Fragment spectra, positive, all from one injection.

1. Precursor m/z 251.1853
strong (>30%): 59.0495 [C3H7O+]
medium (5-30%): 57.0337 [C3H5O+] 176.8757 117.0916 [C6H13O2+] 114.8932 68.9443
weak (<5%): 212.1357 126.0030 185.1504
Assignment: Tentatively Tetrapropylene glycol, CC(O)COC(C)COC(C)COC(C)CO (C12H26O5, [M+H]+). Likely class: Organooxygen compounds. Estimated probability 0.53. RT 1262 s. Energy setting: 35.
Ranked candidates for C12H26O5 [M+H]+: Tetrapropylene glycol, CC(O)COC(C)COC(C)COC(C)CO, p=53%; CC(O)COC(C)COCC(C)OCC(C)O, p=6%; 1-[2-[2-(2-hydroxypropoxy)propoxy]propoxy]propan-2-ol, CC(O)COCC(C)OCC(C)OCC(C)O, p=5%; CC(O)COCC(C)OC(C)COCC(C)O, p=5%; 3-[3-[3-(3-hydroxypropoxy)propoxy]propoxy]propan-1-ol, OCCCOCCCOCCCOCCCO, p=5%; something else, p=26%

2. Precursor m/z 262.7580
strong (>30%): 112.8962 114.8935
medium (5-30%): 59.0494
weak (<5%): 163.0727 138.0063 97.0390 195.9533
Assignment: Likely inorganic or metal-containing ion. This scan alone may not settle the call. Estimated probability 0.78. RT 1262 s. Energy setting: 35.

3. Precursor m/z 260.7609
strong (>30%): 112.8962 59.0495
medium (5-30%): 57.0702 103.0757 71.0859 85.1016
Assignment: Small ions: 59.0495 C3H7O+, 57.0702 C4H9+. No confident formula. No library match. The spectrum may be mixed. RT 1263 s. Energy setting: 35.

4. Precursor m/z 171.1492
strong (>30%): 72.0447 [C3H6NO+] 171.1494 [precursor] 89.0711 [C3H9N2O+] 112.8961 94.9298
medium (5-30%): 96.9219 83.0858 [C6H11+] 163.9742 89.0740
Assignment: Likely formula C9H18N2O ([M+H]+, ion C9H19N2O+). Estimated probability 0.87. RT 1263 s. Energy setting: 35.
Ranked candidates for C9H18N2O [M+H]+: 3-Cyclohexyl-1,1-dimethylurea, CN(C)C(=O)NC1CCCCC1, p=49%; something else, p=51%

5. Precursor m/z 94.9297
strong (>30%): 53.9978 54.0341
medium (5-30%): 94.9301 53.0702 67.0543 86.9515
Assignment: No confident formula. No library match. RT 1263 s. Energy setting: 35.

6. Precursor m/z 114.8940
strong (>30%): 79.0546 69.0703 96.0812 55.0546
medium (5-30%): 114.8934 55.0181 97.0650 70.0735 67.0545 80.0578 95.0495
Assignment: No confident formula. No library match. The spectrum may be mixed. RT 1263 s. Energy setting: 35.

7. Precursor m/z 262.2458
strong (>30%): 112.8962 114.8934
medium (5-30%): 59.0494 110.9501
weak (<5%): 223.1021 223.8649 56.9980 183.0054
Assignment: Ion formula C15H33O3+; adduct and structure open. The selected precursor is its M+1 isotope peak. The spectrum may be mixed. RT 1263 s. Energy setting: 35.

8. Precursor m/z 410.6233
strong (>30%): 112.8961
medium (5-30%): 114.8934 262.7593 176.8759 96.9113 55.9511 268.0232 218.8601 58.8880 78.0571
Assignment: Likely inorganic or metal-containing ion. This scan alone may not settle the call. Estimated probability 0.78. RT 1263 s. Energy setting: 35.

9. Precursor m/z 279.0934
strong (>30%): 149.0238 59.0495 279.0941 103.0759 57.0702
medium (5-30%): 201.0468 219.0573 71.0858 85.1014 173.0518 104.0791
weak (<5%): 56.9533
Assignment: Tentative composition C18H16OP+. The spectrum may be mixed. RT 1263 s. Energy setting: 35.

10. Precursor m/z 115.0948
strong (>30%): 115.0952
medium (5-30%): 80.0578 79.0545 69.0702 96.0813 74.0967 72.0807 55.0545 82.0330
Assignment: Ion formula C6H12NO+; adduct and structure open. The selected precursor is its M+1 isotope peak. Estimated probability 0.98. The spectrum may be mixed. RT 1265 s. Energy setting: 35.

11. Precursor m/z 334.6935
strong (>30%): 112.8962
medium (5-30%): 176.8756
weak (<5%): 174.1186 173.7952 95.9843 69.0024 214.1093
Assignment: Likely inorganic or metal-containing ion. Estimated probability 0.65. RT 1265 s. Energy setting: 35.

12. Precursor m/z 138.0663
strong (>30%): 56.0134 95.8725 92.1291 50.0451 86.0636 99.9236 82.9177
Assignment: Likely formula C6H7N3O ([M+H]+, ion C6H8N3O+). Much of the strong signal is not assigned to this ion. RT 1265 s. Energy setting: 35.

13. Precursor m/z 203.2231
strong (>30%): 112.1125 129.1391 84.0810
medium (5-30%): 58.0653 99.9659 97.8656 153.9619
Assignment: C10H26N4, seen as [M+H]+; assigned to Spermine, NCCCNCCCCNCCCN. RT 1265 s. Energy setting: 35.

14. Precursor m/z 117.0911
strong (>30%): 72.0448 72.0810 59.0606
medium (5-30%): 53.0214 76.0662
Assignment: Ion formula C6H13O2+; adduct and structure open. Much of the strong signal is not assigned to this ion. The spectrum may be mixed. RT 1265 s. Energy setting: 35.

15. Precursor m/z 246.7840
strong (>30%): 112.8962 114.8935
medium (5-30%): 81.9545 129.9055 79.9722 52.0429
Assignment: Likely inorganic or metal-containing ion. Estimated probability 0.65. RT 1266 s. Energy setting: 35.

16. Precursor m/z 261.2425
strong (>30%): 112.8962 59.0495 [C3H7O+] 57.0702 [C4H9+] 103.0758 [C5H11O2+]
medium (5-30%): 85.1016 [C6H13+] 71.0858 [C5H11+]
weak (<5%): 121.0862 [C5H13O3+] 82.9768 147.0521 111.0688 92.9905
Assignment: Likely formula C15H32O3 ([M+H]+, ion C15H33O3+). Likely class: Organooxygen compounds. Estimated probability 0.96. RT 1266 s. Energy setting: 35.
Ranked candidates for C15H32O3 [M+H]+: 1-[2-(2-methoxyethoxy)ethoxy]decane, CCCCCCCCCCOCCOCCOC, p=45%; something else, p=55%

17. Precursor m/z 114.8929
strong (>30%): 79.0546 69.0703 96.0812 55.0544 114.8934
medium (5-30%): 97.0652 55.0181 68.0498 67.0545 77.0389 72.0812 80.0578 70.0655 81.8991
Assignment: No confident formula. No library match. The spectrum may be mixed. RT 1267 s. Energy setting: 35.

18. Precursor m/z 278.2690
strong (>30%): 59.0495 [C3H7O+] 103.0758 [C5H11O2+] 57.0702 [C4H9+] 71.0860 [C5H11+]
medium (5-30%): 85.1016 [C6H13+] 121.0865 [C5H13O3+] 219.0574 149.0237
weak (<5%): 201.0475 101.0552 195.8345 70.9492 208.1903 79.9703 70.9520
Assignment: Tentatively 1-[2-(2-methoxyethoxy)ethoxy]decane, CCCCCCCCCCOCCOCCOC or a related isomer (C15H32O3, [M+NH4]+). Likely class: Organooxygen compounds. Estimated probability 0.52. RT 1267 s. Energy setting: 35.
Ranked candidates for C15H32O3 [M+NH4]+: 1-[2-(2-methoxyethoxy)ethoxy]decane, CCCCCCCCCCOCCOCCOC, p=52%; 2-(1-decoxypropan-2-yloxy)ethanol, CCCCCCCCCCOCC(C)OCCO, p=4%; something else, p=44%

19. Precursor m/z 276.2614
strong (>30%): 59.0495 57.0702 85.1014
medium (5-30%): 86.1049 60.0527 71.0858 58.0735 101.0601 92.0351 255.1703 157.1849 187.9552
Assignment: Likely formula C16H34O3 ([M+H]+, ion C16H35O3+). The selected precursor is its M+1 isotope peak. Estimated probability 0.91. RT 1267 s. Energy setting: 35.

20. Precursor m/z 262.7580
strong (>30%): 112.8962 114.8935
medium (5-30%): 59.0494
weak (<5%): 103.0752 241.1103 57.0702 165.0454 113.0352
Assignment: Likely inorganic or metal-containing ion. This scan alone may not settle the call. Estimated probability 0.78. RT 1267 s. Energy setting: 35.

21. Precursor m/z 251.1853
strong (>30%): 59.0495 [C3H7O+]
medium (5-30%): 57.0337 [C3H5O+] 176.8758 228.9659 117.0916 [C6H13O2+] 225.9638 62.0465 245.0915
weak (<5%): 149.0867 198.8482 131.0775
Assignment: Tentatively Tetrapropylene glycol, CC(O)COC(C)COC(C)COC(C)CO (C12H26O5, [M+H]+). This scan alone may not settle the call. Estimated probability 0.65. RT 1267 s. Energy setting: 35.
Ranked candidates for C12H26O5 [M+H]+: Tetrapropylene glycol, CC(O)COC(C)COC(C)COC(C)CO, p=65%; CC(O)COC(C)COCC(C)OCC(C)O, p=5%; something else, p=30%

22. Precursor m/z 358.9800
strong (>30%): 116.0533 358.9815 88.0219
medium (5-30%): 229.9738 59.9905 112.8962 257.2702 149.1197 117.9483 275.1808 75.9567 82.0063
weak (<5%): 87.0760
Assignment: Likely aluminium adduct ion: AlC15H8O7S+. Estimated probability 0.62. RT 1267 s. Energy setting: 35.

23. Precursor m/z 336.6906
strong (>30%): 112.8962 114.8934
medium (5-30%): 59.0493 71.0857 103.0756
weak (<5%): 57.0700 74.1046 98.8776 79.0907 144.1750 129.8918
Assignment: Likely inorganic or metal-containing ion. Estimated probability 0.80. RT 1267 s. Energy setting: 35.

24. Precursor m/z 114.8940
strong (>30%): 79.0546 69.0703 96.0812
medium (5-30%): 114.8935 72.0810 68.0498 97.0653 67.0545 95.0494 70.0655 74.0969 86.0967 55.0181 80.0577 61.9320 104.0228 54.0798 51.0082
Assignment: No confident formula. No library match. RT 1268 s. Energy setting: 35.

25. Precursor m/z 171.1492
strong (>30%): 72.0448 [C3H6NO+] 171.1497 [precursor] 55.0544 [C4H7+] 112.8961 89.0712 [C3H9N2O+] 94.9299 96.9279
medium (5-30%): 83.0857 [C6H11+] 85.9050 105.8766 60.9920
Assignment: Tentatively 3-Cyclohexyl-1,1-dimethylurea, CN(C)C(=O)NC1CCCCC1 (C9H18N2O, [M+H]+). Estimated probability 0.59. RT 1268 s. Energy setting: 35.
Ranked candidates for C9H18N2O [M+H]+: 3-Cyclohexyl-1,1-dimethylurea, CN(C)C(=O)NC1CCCCC1, p=59%; N,N,4,4,6-pentamethyl-5,6-dihydro-1,3-oxazin-2-amine, CC1CC(C)(C)N=C(N(C)C)O1, p=5%; something else, p=36%

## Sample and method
Source: Vibrio cholerae
Instrument: Thermo Fusion Orbitrap
Study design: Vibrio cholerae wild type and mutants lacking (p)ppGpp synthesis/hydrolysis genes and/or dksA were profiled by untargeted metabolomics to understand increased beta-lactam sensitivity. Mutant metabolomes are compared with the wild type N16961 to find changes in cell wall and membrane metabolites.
Sample metadata: material: bacterial cells; method: hilic pos; strain: N16961 background; genotype: wild type; sample source: Bacterial origin
Dataset: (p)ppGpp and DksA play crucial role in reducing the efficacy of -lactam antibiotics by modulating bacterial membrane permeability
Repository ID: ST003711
